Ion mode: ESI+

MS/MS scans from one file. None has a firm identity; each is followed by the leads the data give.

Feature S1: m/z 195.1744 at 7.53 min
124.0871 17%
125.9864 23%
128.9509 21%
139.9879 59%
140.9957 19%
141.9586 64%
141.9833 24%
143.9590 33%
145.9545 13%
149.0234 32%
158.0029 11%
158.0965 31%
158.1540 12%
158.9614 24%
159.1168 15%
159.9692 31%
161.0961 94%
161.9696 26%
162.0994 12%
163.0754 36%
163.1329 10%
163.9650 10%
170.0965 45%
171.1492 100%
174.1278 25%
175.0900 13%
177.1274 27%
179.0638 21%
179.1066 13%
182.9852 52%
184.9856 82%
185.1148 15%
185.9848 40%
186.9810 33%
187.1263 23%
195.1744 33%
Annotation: Tentative composition C13H23O+. This scan alone may not settle the call. Some main peaks are unassigned, so the spectrum may be mixed.

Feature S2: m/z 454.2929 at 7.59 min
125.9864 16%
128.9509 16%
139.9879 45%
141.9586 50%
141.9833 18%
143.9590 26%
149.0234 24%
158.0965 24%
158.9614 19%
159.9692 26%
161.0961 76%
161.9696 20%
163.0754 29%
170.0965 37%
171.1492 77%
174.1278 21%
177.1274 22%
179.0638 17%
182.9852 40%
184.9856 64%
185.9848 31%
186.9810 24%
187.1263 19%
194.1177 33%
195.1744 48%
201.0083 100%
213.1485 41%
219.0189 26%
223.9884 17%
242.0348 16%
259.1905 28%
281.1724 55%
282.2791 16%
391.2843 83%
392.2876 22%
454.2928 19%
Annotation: The ion is C21H45NO7P+. This scan alone may not settle the call.

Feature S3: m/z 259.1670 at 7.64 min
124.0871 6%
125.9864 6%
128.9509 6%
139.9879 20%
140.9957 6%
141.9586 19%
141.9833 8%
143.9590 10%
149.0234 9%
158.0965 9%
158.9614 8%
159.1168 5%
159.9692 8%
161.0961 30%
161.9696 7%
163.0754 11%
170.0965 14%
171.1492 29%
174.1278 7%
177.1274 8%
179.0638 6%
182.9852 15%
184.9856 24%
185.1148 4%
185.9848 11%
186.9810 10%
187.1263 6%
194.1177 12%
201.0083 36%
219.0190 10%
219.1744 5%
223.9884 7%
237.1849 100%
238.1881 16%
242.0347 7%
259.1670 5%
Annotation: By mass alone: 124.0871 C6H10N3+. Formula: undetermined. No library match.

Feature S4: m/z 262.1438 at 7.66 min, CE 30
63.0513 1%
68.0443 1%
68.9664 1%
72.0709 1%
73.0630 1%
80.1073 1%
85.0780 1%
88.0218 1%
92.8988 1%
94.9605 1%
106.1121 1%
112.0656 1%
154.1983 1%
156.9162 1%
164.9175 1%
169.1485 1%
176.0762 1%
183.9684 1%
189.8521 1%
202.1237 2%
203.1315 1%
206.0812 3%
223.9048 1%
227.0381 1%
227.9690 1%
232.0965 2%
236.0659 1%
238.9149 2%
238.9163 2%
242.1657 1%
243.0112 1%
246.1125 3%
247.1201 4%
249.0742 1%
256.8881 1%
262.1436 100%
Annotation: Tentative composition C15H20NO3+.

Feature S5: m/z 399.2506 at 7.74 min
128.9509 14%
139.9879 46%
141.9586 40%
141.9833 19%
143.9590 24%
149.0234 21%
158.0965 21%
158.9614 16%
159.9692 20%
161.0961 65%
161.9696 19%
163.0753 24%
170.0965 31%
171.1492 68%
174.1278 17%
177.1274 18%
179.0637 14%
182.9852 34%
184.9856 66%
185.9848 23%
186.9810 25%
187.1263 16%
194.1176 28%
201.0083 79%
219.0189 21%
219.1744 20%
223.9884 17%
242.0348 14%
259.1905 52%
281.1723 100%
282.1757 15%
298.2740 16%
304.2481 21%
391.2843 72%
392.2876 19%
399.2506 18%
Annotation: The ion is C18H40O7P+. This scan alone may not settle the call.

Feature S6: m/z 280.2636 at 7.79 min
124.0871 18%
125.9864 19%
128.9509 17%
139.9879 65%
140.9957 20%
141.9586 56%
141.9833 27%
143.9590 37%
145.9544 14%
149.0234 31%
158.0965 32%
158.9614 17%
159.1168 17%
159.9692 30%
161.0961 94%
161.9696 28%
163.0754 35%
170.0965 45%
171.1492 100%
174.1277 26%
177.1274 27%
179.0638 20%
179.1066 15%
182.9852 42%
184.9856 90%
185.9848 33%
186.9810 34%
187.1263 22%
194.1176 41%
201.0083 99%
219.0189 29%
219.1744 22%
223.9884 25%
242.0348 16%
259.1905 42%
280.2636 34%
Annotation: The ion is C18H34NO+. This scan alone may not settle the call. Some main peaks are unassigned, so the spectrum may be mixed.

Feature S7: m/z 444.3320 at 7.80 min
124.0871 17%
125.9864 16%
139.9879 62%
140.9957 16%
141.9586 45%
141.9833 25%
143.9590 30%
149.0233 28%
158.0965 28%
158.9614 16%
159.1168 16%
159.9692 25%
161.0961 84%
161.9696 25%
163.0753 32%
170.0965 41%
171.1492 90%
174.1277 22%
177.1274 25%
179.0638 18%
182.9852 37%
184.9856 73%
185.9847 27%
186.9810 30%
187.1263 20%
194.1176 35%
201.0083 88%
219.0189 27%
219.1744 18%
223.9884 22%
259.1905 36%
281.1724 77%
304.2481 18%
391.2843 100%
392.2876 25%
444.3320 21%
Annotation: The ion is C24H46NO6+. This scan alone may not settle the call. Some main peaks are unassigned, so the spectrum may be mixed.

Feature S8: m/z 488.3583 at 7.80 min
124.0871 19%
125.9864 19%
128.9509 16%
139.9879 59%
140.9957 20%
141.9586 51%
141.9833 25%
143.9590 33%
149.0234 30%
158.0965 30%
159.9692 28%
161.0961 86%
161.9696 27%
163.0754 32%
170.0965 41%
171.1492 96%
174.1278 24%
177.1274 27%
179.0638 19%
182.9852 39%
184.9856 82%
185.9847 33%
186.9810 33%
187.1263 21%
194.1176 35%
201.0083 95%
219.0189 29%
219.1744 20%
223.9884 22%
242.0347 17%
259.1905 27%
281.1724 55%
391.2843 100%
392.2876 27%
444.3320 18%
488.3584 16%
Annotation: The ion is C26H50NO7+. This scan alone may not settle the call. Some main peaks are unassigned, so the spectrum may be mixed.
